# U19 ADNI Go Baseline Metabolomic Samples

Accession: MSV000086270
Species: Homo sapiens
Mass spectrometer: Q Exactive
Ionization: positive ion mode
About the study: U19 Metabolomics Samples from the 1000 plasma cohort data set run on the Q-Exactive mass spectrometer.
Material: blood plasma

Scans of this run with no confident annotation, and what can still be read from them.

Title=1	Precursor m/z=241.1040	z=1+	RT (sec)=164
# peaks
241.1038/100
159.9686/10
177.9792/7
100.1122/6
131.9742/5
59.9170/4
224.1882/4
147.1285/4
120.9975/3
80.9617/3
The ion is C10H18NaO5+. This ion alone may not settle the call.

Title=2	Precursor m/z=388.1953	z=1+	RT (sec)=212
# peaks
113.0595/100 [C6H9O2+]
370.1849/20 [C18H28NO7+ (loss of H2O)]
100.0759/14
388.1953/14 [C18H30NO8+ (precursor)]
142.0859/13
83.0494/12 [C5H7O+]
90.9770/10
114.0630/9
69.0341/8 [C4H5O+]
91.8883/7
80.9482/6
196.9395/6
101.9162/6
281.7874/6
111.0807/6 [C7H11O+]
73.0290/5 [C3H5O2+]
69.0403/5
Tentative composition C18H30NO8+. Confidence 0.88.

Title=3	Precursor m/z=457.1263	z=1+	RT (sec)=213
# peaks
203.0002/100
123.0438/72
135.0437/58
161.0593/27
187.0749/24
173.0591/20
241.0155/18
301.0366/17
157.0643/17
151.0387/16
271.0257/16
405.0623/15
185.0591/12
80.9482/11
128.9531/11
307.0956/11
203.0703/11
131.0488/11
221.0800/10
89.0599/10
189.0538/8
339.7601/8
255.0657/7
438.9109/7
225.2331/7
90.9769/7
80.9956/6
Candidate ion formulas, none certain: C19H25N2O9S+ (score 0.66, explains 84%). Top candidate: [M+H]+ of C19H24N2O9S. If C19H25N2O9S+: assigned ions: 307.0956 C11H19N2O6S+, 301.0366 C12H13O7S+, 255.0657 C15H11O4+, 221.0800 C12H13O4+, 203.0703 C12H11O3+, 203.0002 C7H7O5S+, 189.0538 C11H9O3+, 187.0749 C12H11O2+, 173.0591 C11H9O2+, 161.0593 C10H9O2+, 157.0643 C11H9O+, 151.0387 C8H7O3+, 135.0437 C8H7O2+, 131.0488 C9H7O+, 123.0438 C7H7O2+, 89.0599 C4H9O2+.

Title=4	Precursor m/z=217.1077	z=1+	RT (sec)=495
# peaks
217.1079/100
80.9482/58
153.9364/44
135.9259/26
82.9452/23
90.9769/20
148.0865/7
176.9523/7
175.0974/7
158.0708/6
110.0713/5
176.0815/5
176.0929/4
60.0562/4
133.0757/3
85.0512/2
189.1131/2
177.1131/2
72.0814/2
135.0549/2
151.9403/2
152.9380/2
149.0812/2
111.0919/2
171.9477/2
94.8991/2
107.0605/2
Tentative composition C11H13N4O+. This ion alone may not settle the call. Much of the strong signal is not assigned to this ion.
